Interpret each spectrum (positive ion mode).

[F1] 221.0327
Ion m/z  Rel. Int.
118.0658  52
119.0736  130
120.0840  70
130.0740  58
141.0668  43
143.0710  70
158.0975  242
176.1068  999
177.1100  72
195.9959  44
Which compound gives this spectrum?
Formula: undetermined. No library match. Retention time: 0.7 min.

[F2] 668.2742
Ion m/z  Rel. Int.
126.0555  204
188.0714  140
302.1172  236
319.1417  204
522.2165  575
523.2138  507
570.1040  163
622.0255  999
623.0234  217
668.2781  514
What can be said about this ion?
Precursor loses C6H10O4 to 522.2165. Formula: undetermined. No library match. Retention time: 1.8 min.

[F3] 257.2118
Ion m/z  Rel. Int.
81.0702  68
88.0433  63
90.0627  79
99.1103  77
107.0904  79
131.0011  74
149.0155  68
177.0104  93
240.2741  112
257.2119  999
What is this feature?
Best ion formula, uncertain: C15H29O3+. A better scan would help confirm this. Retention time: 5.6 min.

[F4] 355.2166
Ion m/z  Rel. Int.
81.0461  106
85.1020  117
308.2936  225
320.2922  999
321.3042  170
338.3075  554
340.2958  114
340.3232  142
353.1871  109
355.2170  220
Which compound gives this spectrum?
Low-mass fragments fit 85.1020 C6H13+, 81.0461 C4H5N2+. Formula: undetermined. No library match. Retention time: 6.0 min.

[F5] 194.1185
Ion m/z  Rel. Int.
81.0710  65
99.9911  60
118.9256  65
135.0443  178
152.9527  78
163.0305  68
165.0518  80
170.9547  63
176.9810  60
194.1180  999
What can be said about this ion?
Best ion formula, uncertain: C11H16NO2+. Retention time: 1.3 min.

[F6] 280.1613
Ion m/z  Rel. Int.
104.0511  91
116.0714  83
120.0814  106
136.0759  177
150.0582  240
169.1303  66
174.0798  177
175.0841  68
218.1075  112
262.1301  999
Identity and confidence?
Formula: undetermined. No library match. Retention time: 0.8 min.

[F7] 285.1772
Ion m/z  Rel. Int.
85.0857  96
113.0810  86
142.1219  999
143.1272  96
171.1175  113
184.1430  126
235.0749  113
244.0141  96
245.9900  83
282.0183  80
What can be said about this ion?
Formula: undetermined. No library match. Retention time: 1.6 min.

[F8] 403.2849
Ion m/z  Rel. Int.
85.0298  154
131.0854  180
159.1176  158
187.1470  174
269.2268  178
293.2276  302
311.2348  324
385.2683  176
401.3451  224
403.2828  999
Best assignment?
Best ion formula, uncertain: C25H39O4+. A better scan would help confirm this. Retention time: 6.6 min.

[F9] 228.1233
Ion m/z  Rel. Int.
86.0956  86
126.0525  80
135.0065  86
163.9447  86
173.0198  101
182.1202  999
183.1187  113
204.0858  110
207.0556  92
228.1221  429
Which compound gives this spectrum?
Best ion formula, uncertain: C11H18NO4+. Retention time: 3.0 min.

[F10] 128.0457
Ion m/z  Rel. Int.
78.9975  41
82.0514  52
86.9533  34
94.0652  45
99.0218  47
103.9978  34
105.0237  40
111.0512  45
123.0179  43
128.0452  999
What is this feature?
Best ion formula, uncertain: C4H6N3O2+. A better scan would help confirm this. Retention time: 0.7 min.

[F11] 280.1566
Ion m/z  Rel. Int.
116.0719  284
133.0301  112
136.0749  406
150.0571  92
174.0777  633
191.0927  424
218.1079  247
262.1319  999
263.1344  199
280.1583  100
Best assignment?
Low-mass fragments fit 116.0719 C5H10NO2+. Formula: undetermined. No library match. Retention time: 0.8 min.

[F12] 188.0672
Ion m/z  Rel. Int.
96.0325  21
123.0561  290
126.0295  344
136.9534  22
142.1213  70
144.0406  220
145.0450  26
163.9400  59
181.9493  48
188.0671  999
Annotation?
Likely formula C6H9N3O4 ([M+H]+, ion C6H10N3O4+). A better scan would help confirm this. Confidence 0.82. Retention time: 0.5 min.
Ranked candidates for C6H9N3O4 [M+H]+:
Hydroxymetronidazole, O=[N+]([O-])c1cnc(CO)n1CCO (37%)
2-hydroxy-5-(2-hydroxyethoxy)-3-imino-1H-pyridazin-6-one, N=c1cc(OCCO)c(=O)[nH]n1O (3%)
not listed (60%)
Peaks:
126.0295 C4H4N3O2+ (loss of C2H6O2)
144.0406 C4H6N3O3+ (loss of C2H4O)
188.0671 precursor

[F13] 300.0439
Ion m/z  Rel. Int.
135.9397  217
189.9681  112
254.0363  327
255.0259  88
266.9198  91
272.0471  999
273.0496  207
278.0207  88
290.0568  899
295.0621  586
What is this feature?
Best ion formula, uncertain: C16H11ClNO3+. Some main peaks are unassigned, so the spectrum may be mixed. Retention time: 0.9 min.

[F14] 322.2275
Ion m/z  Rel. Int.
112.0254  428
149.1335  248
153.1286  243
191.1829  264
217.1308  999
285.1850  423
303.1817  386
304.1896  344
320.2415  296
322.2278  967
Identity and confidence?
Low-mass fragments fit 149.1335 C11H17+. Formula: undetermined. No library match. Retention time: 6.3 min.

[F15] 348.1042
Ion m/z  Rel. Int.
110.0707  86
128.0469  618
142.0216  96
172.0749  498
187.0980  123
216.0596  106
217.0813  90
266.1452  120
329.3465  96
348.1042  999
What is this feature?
Likely formula C12H17N3O9 ([M+H]+, ion C12H18N3O9+). Confidence 0.74. Retention time: 0.6 min.
Ranked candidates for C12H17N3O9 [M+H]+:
Cc1ncc([N+](=O)[O-])n1CCOC1OC(C(=O)O)C(O)C(O)C1O (43%)
Cc1nc([N+](=O)[O-])cn1CCOC1OC(C(=O)O)C(O)C(O)C1O (in silico) (4%)
not listed (53%)
Peaks:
110.0707 C5H8N3+
128.0469 C4H6N3O2+
187.0980 C9H15O4+
348.1042 precursor

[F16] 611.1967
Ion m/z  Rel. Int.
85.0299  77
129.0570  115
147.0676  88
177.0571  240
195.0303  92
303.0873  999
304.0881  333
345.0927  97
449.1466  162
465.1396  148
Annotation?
[M+H]+ of C28H34O15; a weak lead is Hesperidin, COc1ccc(C2CC(=O)c3c(O)cc(OC4OC(COC5OC(C)C(O)C(O)C5O)C(O)C(O)C4O)cc3O2)cc1O or something close to it. Likely class: Flavonoids. Confidence 0.65. Retention time: 3.0 min.
Ranked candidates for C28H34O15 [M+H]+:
Hesperidin, COc1ccc(C2CC(=O)c3c(O)cc(OC4OC(COC5OC(C)C(O)C(O)C5O)C(O)C(O)C4O)cc3O2)cc1O (65%)
Clematin, COc1cc(C2CC(=O)c3c(O)cc(OC4OC(COC5OC(C)C(O)C(O)C5O)C(O)C(O)C4O)cc3O2)ccc1O (4%)
Neohesperidin, COc1ccc(C2CC(=O)c3c(O)cc(OC4OC(CO)C(O)C(O)C4OC4OC(C)C(O)C(O)C4O)cc3O2)cc1O (4%)
COc1ccc(C=CC(=O)c2c(O)cc(OC3OC(CO)C(O)C(O)C3OC3OC(C)C(O)C(O)C3O)cc2O)cc1O (3%)
not listed (24%)
Peaks:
85.0299 C4H5O2+
195.0303 C9H7O5+
303.0873 C16H15O6+
449.1466 C22H25O10+
465.1396 C22H25O11+

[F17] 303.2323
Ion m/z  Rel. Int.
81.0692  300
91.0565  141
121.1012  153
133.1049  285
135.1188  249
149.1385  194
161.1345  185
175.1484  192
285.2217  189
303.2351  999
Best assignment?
Composition C20H31O2+; not identified further. Retention time: 6.7 min.

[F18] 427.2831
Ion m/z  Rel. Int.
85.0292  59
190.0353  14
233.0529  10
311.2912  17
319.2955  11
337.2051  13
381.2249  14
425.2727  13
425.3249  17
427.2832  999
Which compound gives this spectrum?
Best ion formula, uncertain: C25H40NaO4+. A better scan would help confirm this. Retention time: 6.7 min.

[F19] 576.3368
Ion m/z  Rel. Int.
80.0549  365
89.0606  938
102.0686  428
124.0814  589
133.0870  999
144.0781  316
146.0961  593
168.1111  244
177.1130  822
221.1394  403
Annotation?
Low-mass fragments fit 133.0870 C6H13O3+, 89.0606 C4H9O2+. Possible markers: 133.0870 (polyethylene glycol unit), 89.0606 (polyethylene glycol unit). Formula: undetermined. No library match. Retention time: 4.3 min.

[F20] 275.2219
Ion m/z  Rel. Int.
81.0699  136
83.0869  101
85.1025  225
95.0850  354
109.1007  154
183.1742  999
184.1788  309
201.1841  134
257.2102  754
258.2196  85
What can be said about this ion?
Probably MG 12:0, C15H30O4, as [M+H]+. Confidence 0.89. Retention time: 5.5 min.
Peaks:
81.0699 C6H9+
83.0869 C6H11+
85.1025 C6H13+
95.0850 C7H11+
109.1007 C8H13+
183.1742 C12H23O+ (loss of C3H8O3)

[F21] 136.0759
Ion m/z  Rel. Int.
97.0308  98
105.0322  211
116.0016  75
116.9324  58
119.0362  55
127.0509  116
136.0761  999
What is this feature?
Best ion formula, uncertain: C8H10NO+. Retention time: 1.7 min.

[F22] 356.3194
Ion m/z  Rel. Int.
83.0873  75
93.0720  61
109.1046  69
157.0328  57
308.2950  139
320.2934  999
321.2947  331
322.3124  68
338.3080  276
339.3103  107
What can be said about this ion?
Composition C21H42NO3+; not identified further. A better scan would help confirm this. Retention time: 5.7 min.

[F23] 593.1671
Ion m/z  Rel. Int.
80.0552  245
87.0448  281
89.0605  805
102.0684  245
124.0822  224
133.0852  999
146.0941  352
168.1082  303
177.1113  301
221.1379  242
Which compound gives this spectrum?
Low-mass fragments fit 89.0605 C4H9O2+, 87.0448 C4H7O2+. Possible markers: 89.0605 (polyethylene glycol unit). Formula: undetermined. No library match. Retention time: 4.2 min.

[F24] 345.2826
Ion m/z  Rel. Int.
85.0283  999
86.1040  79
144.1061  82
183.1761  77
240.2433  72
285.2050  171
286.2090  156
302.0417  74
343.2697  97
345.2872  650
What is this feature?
Precursor loses C3H9N to 286.2090. Low-mass fragments fit 85.0283 C4H5O2+. Candidate ion formulas, none certain: C20H41O2S+, score 0.13. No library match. Retention time: 5.1 min.

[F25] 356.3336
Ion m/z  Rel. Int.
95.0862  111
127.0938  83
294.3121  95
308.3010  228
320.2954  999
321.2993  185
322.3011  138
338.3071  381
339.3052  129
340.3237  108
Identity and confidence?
Low-mass fragments fit 95.0862 C7H11+. Formula: undetermined. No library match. Retention time: 5.9 min.

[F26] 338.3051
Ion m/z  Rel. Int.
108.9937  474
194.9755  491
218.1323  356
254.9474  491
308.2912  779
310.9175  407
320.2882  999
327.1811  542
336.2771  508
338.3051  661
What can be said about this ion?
Best ion formula, uncertain: C21H40NO2+. A better scan would help confirm this. Retention time: 5.7 min.

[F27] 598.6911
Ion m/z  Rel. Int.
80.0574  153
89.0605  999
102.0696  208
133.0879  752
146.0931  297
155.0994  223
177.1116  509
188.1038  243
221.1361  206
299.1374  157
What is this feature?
Low-mass fragments fit 89.0605 C4H9O2+. Possible markers: 89.0605 (polyethylene glycol unit). Formula: undetermined. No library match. Retention time: 4.3 min.

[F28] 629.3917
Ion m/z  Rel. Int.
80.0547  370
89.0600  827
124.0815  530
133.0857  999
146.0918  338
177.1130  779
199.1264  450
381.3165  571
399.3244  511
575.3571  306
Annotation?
Likely formula C33H56O11 ([M+H]+, ion C33H57O11+). Retention time: 4.3 min.

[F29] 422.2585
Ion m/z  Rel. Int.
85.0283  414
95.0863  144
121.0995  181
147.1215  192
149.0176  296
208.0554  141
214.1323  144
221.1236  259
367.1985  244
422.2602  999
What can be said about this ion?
Low-mass fragments fit 95.0863 C7H11+, 85.0283 C4H5O2+. Formula: undetermined. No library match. Retention time: 6.6 min.

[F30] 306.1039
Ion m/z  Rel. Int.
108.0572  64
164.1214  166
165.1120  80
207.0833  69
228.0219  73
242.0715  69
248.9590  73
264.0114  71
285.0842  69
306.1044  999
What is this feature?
Tentatively CCN(CC)c1nc(C)cc(OP(=S)(OC)OC)n1 (C11H20N3O3PS, [M+H]+). Retention time: 5.5 min.

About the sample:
Sample origin: Homo sapiens
Mass spectrometer: impact
Material: feces
Method: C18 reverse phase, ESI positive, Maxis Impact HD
Time: day 0
Clinical group: healthy
Extract: ethanol-water (9:1)
Title: Malawi Legume Study
Tags: Stool, metabolomics
MassIVE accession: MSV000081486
